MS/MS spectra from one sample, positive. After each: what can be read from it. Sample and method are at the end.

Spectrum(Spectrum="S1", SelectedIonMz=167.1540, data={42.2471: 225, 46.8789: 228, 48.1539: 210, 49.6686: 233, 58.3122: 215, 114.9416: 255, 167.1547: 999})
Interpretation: Ion formula probably C10H19N2+. This ion alone may not settle the call. Much of the strong signal is not assigned to this ion. It comes off at 7.6 min. Collision energy 50.

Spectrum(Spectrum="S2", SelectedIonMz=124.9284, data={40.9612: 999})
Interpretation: Reads as inorganic or metal-containing ion. Estimated probability 0.65. The spectrum may be mixed. It comes off at 7.6 min. Collision energy 50.

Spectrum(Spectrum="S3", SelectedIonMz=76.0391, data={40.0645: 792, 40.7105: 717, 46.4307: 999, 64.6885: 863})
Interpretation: Ion formula probably C2H6NO2+. A better scan would help confirm this. Much of the strong signal is not assigned to this ion. It comes off at 7.6 min. Collision energy 50.

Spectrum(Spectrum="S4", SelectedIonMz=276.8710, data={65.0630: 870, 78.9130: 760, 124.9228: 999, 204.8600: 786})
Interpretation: Reads as inorganic or metal-containing ion. Estimated probability 0.65. The spectrum may be mixed. It comes off at 7.6 min. Collision energy 50.

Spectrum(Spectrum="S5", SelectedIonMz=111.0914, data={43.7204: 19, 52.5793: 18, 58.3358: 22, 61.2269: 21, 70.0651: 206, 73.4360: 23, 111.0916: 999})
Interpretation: The ion is C6H11N2+. A better scan would help confirm this. Estimated probability 0.97. It comes off at 7.7 min. Collision energy 50.
Annotated peaks: m/z 111.0916 precursor; m/z 70.0651 C4H8N+ loss of C2H3N

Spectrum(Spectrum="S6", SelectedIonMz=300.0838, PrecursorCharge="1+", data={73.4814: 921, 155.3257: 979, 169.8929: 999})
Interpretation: The ion is C11H19KNO6+. This ion alone may not settle the call. Much of the strong signal is not assigned to this ion. It comes off at 7.7 min. Collision energy 50.

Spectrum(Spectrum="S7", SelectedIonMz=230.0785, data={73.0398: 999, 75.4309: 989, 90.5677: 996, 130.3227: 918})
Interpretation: The ion is C8H17KNO4+. This ion alone may not settle the call. Much of the strong signal is not assigned to this ion. It comes off at 7.7 min. Collision energy 50.

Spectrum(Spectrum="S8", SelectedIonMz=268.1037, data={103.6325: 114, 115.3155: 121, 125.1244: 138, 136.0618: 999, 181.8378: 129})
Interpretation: The ion is C10H14N5O4+. Estimated probability 0.95. It comes off at 7.7 min. Collision energy 50.
Chance of each structure for C10H13N5O4 [M+H]+: 2-(hydroxymethyl)-5-(2-imino-1H-purin-9-yl)oxolane-3,4-diol, N=c1nc2c(c[nH]1)ncn2C1OC(CO)C(O)C1O (16%); Adenosine, Nc1ncnc2c1ncn2C1OC(CO)C(O)C1O (6%); 2-(6-aminopurin-9-yl)oxane-3,4,5-triol, Nc1ncnc2c1ncn2C1OCC(O)C(O)C1O (6%); not listed (72%)
Annotated peaks: m/z 136.0618 C5H6N5+

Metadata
Organism: Homo sapiens (uninfected)
Mass spectrometer: Thermo Orbitrap Exploris 240
Run details: health: uninfected; material: red blood cells; time: 12 h; treatment: vehicle (DMSO); chromatography: HILIC; Atlantis Premier BEH Z-HILIC (100 x 2.1mm, 1.7um)
Dataset: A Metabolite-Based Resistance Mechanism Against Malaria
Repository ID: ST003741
